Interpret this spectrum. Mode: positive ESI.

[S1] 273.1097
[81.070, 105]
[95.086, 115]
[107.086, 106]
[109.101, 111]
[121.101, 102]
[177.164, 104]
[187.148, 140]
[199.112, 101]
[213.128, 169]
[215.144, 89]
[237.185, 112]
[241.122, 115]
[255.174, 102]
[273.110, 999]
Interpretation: The ion is C14H18NaO4+. Another ion of the same compound would help confirm this. Elutes at 20.3 min.

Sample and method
Listed for the study as a whole: Synechococcus, environmental samples
Mass spectrometer: Q Exactive HF
Preparation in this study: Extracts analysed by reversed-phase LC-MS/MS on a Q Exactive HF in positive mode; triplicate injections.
Sample metadata: material: marine dissolved organic matter; method: positive mode LC-MS/MS, Q Exactive HF
Project: DOM Interlab-LCMS 2021 - Lab24
Keywords: InterLab Study, DOM
